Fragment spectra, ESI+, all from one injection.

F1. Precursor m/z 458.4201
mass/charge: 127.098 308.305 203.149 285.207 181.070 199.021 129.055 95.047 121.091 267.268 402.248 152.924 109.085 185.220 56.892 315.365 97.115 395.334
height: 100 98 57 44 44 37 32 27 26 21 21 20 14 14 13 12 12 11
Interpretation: Tentative composition C27H56NO4+. Some main peaks are unassigned, so the spectrum may be mixed. tR 25.0 min.

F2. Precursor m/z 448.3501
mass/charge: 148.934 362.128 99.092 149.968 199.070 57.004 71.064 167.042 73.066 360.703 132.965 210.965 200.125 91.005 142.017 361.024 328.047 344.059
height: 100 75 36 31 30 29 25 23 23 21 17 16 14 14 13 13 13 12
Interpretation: Unknown. tR 25.0 min.

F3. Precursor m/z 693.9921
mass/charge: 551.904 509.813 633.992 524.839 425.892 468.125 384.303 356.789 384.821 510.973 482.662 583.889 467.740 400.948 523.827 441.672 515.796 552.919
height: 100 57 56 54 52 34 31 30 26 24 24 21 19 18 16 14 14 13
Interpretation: Likely inorganic or metal-containing ion. tR 25.0 min.

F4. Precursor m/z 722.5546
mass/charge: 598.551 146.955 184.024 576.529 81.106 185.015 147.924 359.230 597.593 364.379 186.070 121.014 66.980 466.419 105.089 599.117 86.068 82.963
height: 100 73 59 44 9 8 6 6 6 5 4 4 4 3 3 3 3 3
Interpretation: Tentative composition C40H77NNaO8+. tR 25.0 min.
Peak formulas, by exact mass: 184.024 C7H6NO5+; 576.529 C35H71NNaO3+; 598.551 C38H73NNaO2+

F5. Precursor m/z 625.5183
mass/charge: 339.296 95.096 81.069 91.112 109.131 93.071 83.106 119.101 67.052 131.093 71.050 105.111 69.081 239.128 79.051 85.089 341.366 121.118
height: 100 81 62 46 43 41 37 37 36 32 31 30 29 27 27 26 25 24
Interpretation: Tentative composition C39H70NaO4+. Another ion of the same compound would help confirm this. Some main peaks are unassigned, so the spectrum may be mixed. tR 25.0 min.

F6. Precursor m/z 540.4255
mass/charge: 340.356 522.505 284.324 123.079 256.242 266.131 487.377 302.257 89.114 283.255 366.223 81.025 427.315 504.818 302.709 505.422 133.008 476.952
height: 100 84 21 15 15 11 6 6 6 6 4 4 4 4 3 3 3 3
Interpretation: Tentative composition C31H58NO6+. tR 25.0 min.

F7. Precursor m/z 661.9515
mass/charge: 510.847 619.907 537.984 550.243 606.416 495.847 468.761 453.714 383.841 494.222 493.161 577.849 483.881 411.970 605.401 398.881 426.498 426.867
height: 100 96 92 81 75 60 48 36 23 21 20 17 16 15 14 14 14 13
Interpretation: Likely inorganic or metal-containing ion. tR 25.1 min.

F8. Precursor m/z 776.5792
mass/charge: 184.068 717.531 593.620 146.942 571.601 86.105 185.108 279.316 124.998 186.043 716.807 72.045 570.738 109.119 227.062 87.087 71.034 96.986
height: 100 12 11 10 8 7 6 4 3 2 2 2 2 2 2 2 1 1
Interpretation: Tentative composition C42H83NO9P+. tR 25.1 min.

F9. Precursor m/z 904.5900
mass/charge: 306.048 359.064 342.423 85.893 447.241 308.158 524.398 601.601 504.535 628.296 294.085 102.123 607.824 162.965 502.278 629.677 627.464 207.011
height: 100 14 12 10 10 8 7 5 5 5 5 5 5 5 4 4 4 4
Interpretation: A weak lead: PI 38:4, C47H83O13P, [M+NH4]+. A better scan would help confirm this. tR 25.1 min.
Peak formulas, by exact mass: 306.048 C11H15O8P+•; 502.278 C21H45NO10P+

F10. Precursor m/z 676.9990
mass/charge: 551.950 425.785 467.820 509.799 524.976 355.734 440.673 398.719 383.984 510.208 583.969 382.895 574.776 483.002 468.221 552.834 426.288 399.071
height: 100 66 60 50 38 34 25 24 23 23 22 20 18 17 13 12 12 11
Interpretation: Likely inorganic or metal-containing ion. tR 25.1 min.

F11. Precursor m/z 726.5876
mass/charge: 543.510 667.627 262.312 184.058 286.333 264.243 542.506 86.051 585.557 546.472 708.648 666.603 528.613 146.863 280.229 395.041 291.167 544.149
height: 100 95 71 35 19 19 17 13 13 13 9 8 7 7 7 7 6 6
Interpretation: A weak lead: HexCer 36:1;O3, C42H81NO9, [M+H-H2O]+. tR 25.2 min.

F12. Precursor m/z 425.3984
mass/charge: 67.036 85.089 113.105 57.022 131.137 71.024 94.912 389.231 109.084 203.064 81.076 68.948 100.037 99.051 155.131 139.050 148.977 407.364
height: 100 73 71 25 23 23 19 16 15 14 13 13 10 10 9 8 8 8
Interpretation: Not annotated. tR 25.2 min.

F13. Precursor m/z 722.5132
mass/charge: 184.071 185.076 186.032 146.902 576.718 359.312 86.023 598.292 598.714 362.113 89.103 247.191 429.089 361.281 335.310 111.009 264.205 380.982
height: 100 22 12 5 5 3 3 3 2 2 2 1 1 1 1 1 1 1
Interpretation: Tentative composition C41H73NO7P+. Another ion of the same compound would help confirm this. tR 25.3 min.

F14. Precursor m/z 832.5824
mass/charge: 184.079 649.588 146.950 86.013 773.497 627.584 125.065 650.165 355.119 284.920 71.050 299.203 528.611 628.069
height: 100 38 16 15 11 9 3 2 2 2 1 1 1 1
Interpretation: Composition C46H84NNaO8P+; not identified further. A better scan would help confirm this. tR 25.3 min.

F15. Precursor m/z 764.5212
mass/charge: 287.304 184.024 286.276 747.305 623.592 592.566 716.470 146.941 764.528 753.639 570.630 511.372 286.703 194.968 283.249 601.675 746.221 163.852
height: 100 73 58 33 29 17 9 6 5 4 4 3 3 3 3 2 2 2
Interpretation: Composition C41H76NNaO8P+; not identified further. Another ion of the same compound would help confirm this. Some main peaks are unassigned, so the spectrum may be mixed. tR 25.3 min.

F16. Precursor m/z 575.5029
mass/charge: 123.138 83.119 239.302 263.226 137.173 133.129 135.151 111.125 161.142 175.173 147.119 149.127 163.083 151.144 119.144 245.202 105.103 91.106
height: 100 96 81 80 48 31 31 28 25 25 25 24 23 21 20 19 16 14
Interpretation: Composition C37H67O4+; not identified further. A better scan would help confirm this. tR 25.3 min.

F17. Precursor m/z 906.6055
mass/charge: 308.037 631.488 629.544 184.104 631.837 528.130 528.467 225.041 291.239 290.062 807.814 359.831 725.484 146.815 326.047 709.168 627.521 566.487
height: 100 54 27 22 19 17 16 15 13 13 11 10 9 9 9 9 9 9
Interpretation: Tentative composition C47H89NO13P+. tR 25.4 min.

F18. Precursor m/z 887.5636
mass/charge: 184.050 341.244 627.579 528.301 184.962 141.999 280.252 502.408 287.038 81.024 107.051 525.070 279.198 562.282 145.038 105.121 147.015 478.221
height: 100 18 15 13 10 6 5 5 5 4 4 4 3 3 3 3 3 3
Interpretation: Tentative composition C47H84O13P+. Another ion of the same compound would help confirm this. tR 25.4 min.

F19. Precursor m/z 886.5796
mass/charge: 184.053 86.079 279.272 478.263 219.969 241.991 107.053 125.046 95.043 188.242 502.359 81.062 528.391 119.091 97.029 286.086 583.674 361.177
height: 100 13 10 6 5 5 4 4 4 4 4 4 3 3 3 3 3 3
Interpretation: Tentative composition C47H85NO12P+. Another ion of the same compound would help confirm this. tR 25.4 min.

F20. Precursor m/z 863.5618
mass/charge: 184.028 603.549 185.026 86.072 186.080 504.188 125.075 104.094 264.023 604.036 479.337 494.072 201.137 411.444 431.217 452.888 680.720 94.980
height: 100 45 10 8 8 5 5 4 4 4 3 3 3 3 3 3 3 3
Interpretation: Tentative composition C45H84O13P+. Another ion of the same compound would help confirm this. tR 25.4 min.
Peak formulas, by exact mass: 184.028 C8H9O3P+•; 603.549 C43H71O+

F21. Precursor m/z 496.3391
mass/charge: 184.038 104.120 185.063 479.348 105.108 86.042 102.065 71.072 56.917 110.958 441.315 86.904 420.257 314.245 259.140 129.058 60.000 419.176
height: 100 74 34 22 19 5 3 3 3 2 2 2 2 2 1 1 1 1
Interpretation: Composition C24H51NO7P+; not identified further. A better scan would help confirm this. Some main peaks are unassigned, so the spectrum may be mixed. tR 25.4 min.

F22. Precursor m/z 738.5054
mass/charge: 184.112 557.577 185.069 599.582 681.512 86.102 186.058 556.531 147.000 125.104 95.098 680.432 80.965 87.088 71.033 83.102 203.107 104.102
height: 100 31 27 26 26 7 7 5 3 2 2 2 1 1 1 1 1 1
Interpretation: Likely formula C39H74NO8P ([M+Na]+, ion C39H74NNaO8P+). Another ion of the same compound would help confirm this. tR 25.4 min.
Peak formulas, by exact mass: 184.112 C13H14N+

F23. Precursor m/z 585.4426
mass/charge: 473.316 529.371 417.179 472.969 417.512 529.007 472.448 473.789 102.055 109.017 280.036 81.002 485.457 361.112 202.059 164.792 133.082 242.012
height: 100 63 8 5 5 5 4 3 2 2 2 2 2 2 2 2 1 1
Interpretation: Tentative composition C37H62O3P+. tR 25.4 min.
Peak formulas, by exact mass: 473.316 C29H46O3P+

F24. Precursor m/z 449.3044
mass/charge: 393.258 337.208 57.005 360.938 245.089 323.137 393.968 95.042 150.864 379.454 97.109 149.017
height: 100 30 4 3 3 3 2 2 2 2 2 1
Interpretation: Candidate ion formulas, none certain: C30H41O3+ (score 0.20, explains 33%). tR 25.4 min.

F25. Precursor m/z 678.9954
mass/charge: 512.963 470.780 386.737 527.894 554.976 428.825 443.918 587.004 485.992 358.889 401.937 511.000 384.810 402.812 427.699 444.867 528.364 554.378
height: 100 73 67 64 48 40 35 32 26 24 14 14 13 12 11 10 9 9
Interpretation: Likely inorganic or metal-containing ion. tR 25.4 min.

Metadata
Sample origin: Homo sapiens
Instrument: Orbitrap Eclipse
Study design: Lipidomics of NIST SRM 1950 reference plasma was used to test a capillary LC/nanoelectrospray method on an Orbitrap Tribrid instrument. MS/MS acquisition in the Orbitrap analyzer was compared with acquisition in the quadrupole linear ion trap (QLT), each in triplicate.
Method: MS/MS in quadrupole linear ion trap
Material: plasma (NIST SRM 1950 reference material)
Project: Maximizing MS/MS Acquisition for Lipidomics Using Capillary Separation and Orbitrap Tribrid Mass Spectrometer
Tags: lipidomics, nanoLC, tribrid instrument
